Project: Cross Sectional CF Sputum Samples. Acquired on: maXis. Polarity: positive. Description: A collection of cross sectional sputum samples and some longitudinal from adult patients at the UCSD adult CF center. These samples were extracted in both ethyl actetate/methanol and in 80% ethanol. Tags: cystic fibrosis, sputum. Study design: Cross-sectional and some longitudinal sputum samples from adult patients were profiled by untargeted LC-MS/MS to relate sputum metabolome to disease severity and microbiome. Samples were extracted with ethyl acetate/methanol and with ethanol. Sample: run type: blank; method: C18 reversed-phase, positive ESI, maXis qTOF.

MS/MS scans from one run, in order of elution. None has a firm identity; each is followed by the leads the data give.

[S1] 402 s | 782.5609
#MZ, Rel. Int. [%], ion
89.0292, 14, 
134.9896, 15, 
164.0193, 12, 
172.0229, 13, C6H6NO5+
184.0609, 100, 
215.9828, 11, 
239.2253, 11, 
390.3055, 12, 
479.7944, 12, 
695.0074, 12, 
Tentatively the lipid PC 34:1 (C42H82NO8P, [M+Na]+). This ion alone may not settle the call. (p = 0.51)

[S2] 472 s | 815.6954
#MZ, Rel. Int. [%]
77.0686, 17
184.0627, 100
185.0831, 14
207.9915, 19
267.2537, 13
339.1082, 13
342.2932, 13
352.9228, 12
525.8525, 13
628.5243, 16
Best ion formula, uncertain: C47H96N2O6P+. This scan alone may not settle the call.

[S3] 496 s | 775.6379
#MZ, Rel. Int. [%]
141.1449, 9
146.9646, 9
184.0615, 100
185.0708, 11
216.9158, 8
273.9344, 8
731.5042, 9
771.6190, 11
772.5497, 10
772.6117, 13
Tentatively the lipid PC O-36:1 (C44H88NO7P, [M+H]+). What was isolated is the M+1 isotope of that ion. (p = 0.55)

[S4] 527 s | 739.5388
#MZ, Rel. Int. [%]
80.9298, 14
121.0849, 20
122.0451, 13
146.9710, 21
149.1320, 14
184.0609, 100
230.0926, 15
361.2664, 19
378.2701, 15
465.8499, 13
Candidate ion formulas, none certain: C41H76N2O7P+ (70% of fragment height).

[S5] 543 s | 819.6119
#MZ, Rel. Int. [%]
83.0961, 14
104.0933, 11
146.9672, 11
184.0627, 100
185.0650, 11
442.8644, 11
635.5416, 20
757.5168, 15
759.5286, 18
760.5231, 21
Best ion formula, uncertain: C48H85NO7P+. What was isolated is the M+1 isotope of that ion.

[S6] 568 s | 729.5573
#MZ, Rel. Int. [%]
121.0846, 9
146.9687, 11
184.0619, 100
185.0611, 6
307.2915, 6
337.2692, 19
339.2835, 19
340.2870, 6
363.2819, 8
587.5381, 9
Best ion formula, uncertain: C41H79NO7P+. What was isolated is the M+1 isotope of that ion.
